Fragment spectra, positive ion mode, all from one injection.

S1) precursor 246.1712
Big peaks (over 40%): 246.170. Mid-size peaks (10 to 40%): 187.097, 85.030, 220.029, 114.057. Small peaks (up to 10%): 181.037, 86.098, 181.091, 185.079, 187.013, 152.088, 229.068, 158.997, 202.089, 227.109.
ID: Ion formula C12H24NO4+; adduct and structure open. A better scan would help confirm this. It comes off at 158 s.

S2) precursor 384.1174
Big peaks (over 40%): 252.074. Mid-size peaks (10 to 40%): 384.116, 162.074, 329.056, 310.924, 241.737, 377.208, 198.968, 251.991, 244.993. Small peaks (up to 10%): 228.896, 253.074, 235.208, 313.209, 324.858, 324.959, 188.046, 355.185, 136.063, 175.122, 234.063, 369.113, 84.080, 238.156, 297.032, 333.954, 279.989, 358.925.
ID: Tentatively S-N6-succinyladenosine, O=C(O)CC(Nc1ncnc2c1ncn2C1OC(CO)C(O)C1O)C(=O)O (C14H17N5O8, [M+H]+). Likely class: Purine nucleosides. It comes off at 125 s.
Peak assignments: m/z 84.080 C5H10N+; m/z 136.063 C5H6N5+; m/z 188.046 C9H6N3O2+; m/z 384.116 C14H18N5O8+ (precursor)
Possible structures for C14H17N5O8 [M+H]+ (probability): S-N6-succinyladenosine, O=C(O)CC(Nc1ncnc2c1ncn2C1OC(CO)C(O)C1O)C(=O)O 0.61; none of these 0.39

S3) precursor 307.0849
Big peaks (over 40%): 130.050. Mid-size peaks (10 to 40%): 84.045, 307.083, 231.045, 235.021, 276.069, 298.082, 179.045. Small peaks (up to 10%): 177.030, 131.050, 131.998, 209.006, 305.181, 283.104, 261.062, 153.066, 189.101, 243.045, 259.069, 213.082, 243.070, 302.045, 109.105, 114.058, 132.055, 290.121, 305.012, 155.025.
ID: By mass alone: 84.045 C4H6NO+. Possible markers: 84.045 (glutamate or glutamine fragment). Tentative formulas, best first: C15H16ClN2O3+, score 0.39. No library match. It comes off at 37 s.

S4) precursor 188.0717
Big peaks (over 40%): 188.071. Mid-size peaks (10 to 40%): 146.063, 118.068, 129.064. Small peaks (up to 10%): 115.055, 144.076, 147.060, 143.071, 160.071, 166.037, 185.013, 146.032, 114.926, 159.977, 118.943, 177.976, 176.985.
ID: Ion formula C11H10NO2+; adduct and structure open. It comes off at 99 s.

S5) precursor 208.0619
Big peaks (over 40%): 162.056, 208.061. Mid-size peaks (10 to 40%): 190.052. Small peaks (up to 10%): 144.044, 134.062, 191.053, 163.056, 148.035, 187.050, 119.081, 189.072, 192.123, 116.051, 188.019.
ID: Best ion formula, uncertain: C10H10NO4+. Another ion of the same compound would help confirm this. It comes off at 166 s.
Peak assignments: m/z 144.044 C9H6NO+ loss of CH2O2 + H2O; m/z 162.056 C9H8NO2+ loss of CH2O2; m/z 190.052 C10H8NO3+ loss of H2O; m/z 208.061 C10H10NO4+ (precursor)

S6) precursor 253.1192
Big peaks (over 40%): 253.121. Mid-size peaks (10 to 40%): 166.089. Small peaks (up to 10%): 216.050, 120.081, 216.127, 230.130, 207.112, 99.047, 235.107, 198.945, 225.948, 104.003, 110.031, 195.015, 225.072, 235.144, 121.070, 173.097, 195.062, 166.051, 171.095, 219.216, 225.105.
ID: Best ion formula, uncertain: C12H17N2O4+. It comes off at 85 s.

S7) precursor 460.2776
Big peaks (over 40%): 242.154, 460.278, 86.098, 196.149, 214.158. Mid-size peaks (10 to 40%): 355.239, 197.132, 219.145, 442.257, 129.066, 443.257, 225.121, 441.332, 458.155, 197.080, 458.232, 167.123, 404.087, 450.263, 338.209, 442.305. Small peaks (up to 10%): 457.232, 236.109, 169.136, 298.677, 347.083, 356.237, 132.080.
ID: Ion C20H38N5O7+, likely [M+H]+ of C20H37N5O7; structure open. A better scan would help confirm this. It comes off at 185 s.
Peak assignments: m/z 86.098 C5H12N+; m/z 129.066 C5H9N2O2+; m/z 169.136 C9H17N2O+; m/z 197.080 C5H13N2O6+; m/z 214.158 C10H20N3O2+; m/z 225.121 C6H17N4O5+; m/z 236.109 C16H14NO+; m/z 338.209 C17H28N3O4+; m/z 355.239 C17H31N4O4+; m/z 460.278 C20H38N5O7+ (precursor)

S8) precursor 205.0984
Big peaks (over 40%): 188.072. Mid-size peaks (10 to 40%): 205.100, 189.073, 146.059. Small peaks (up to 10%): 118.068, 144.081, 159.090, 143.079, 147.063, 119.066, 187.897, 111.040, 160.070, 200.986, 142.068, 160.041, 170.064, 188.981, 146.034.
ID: [M+H]+ of C11H12N2O2, probably Tryptophan, NC(Cc1c[nH]c2ccccc12)C(=O)O. A better scan would help confirm this. It comes off at 98 s.
Peak assignments: m/z 144.081 C10H10N+ loss of CH3NO2; m/z 188.072 C11H10NO2+ loss of NH3; m/z 205.100 C11H13N2O2+ (precursor)
Possible structures for C11H12N2O2 [M+H]+ (probability): Tryptophan, NC(Cc1c[nH]c2ccccc12)C(=O)O 0.71; none of these 0.29

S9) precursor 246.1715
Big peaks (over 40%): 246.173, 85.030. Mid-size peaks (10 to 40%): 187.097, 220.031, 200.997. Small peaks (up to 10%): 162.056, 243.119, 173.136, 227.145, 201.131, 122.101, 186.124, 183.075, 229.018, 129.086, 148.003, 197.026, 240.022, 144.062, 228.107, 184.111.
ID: Ion formula C12H24NO4+; adduct and structure open. A better scan would help confirm this. It comes off at 166 s.

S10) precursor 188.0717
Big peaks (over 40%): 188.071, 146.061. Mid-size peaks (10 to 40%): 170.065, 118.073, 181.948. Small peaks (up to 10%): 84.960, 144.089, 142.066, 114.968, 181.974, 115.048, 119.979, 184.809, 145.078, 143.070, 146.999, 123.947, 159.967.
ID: Ion formula C11H10NO2+; adduct and structure open. It comes off at 118 s.

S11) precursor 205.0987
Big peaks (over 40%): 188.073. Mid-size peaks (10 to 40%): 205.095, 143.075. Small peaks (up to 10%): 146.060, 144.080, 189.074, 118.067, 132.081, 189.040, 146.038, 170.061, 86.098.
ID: [M+H]+ of C11H12N2O2, probably Tryptophan, NC(Cc1c[nH]c2ccccc12)C(=O)O. Likely class: Indoles and derivatives. It comes off at 97 s.
Peak assignments: m/z 118.067 C8H8N+ loss of C3H5NO2; m/z 132.081 C9H10N+ loss of C2H3NO2; m/z 146.060 C9H8NO+ loss of C2H5NO; m/z 188.073 C11H10NO2+ loss of NH3
Possible structures for C11H12N2O2 [M+H]+ (probability): Tryptophan, NC(Cc1c[nH]c2ccccc12)C(=O)O 0.81; none of these 0.19

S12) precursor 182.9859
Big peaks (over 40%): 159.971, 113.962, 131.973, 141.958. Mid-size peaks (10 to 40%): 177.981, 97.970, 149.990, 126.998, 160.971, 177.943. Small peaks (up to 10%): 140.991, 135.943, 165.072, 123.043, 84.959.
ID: Likely inorganic or metal-containing ion. It comes off at 75 s.

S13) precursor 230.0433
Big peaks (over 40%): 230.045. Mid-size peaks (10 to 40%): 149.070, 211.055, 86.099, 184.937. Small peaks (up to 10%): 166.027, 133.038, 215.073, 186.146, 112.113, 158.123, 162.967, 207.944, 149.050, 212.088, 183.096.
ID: Ion formula C10H9NNaO4+; adduct and structure open. Another ion of the same compound would help confirm this. It comes off at 166 s.

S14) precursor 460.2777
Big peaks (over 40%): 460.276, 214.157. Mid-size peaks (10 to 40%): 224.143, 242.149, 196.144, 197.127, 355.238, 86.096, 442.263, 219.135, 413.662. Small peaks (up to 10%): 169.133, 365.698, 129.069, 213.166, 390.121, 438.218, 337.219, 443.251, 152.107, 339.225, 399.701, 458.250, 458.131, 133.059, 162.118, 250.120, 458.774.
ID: Ion C20H38N5O7+, likely [M+H]+ of C20H37N5O7; structure open. A better scan would help confirm this. It comes off at 184 s.
Peak assignments: m/z 196.144 C10H18N3O+; m/z 197.127 C5H17N4O4+; m/z 213.166 C16H21+; m/z 214.157 C10H20N3O2+; m/z 219.135 C9H19N2O4+; m/z 242.149 C6H20N5O5+; m/z 250.120 C12H16N3O3+; m/z 339.225 C13H31N4O6+; m/z 355.238 C17H31N4O4+; m/z 443.251 C20H35N4O7+ loss of NH3; m/z 460.276 C20H38N5O7+ (precursor)

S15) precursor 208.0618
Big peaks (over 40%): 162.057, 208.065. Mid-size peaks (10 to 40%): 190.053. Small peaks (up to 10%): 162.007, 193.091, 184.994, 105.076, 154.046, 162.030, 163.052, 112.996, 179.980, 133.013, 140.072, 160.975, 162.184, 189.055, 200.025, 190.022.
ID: Losses from the precursor: H2O to 190.053, CH2O2 to 162.057. No confident formula. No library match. It comes off at 163 s.

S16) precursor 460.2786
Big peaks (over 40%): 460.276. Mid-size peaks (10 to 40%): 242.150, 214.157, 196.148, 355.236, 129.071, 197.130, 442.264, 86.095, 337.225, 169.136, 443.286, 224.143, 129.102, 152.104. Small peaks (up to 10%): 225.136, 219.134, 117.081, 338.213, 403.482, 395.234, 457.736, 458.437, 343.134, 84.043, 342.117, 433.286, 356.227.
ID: Ion C20H38N5O7+, likely [M+H]+ of C20H37N5O7; structure open. A better scan would help confirm this. It comes off at 183 s.
Peak assignments: m/z 129.071 C10H9+; m/z 129.102 C6H13N2O+; m/z 152.104 C4H14N3O3+; m/z 169.136 C9H17N2O+; m/z 197.130 C10H17N2O2+; m/z 214.157 C10H20N3O2+; m/z 242.150 C11H20N3O3+; m/z 355.236 C17H31N4O4+; m/z 395.234 C19H31N4O5+ loss of CH7NO2; m/z 460.276 C20H38N5O7+ (precursor)

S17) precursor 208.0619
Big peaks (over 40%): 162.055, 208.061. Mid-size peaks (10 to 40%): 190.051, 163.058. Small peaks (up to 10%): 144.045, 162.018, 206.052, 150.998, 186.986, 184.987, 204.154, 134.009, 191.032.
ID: Losses from the precursor: H2O to 190.051. Tentative formulas, best first: C10H10NO4+, score 0.96. Top candidate: [M+H]+ of C10H9NO4. Assuming C10H10NO4+: fragment formulas: 190.051 C10H8NO3+, 162.055 C9H8NO2+, 144.045 C9H6NO+. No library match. It comes off at 165 s.

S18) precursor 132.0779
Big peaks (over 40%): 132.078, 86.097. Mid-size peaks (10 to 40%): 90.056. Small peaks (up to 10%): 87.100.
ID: Ion formula C4H10N3O2+; adduct and structure open. It comes off at 20 s.

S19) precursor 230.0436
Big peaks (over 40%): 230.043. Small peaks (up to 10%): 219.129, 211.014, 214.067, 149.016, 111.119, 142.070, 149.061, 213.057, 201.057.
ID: Ion formula C10H9NNaO4+; adduct and structure open. Another ion of the same compound would help confirm this. It comes off at 167 s.

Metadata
Species: Mus musculus
Mass spectrometer: Bruker impact HD (Q-TOF)
Run details: time: embryonic day 17.5; material: colon
Study: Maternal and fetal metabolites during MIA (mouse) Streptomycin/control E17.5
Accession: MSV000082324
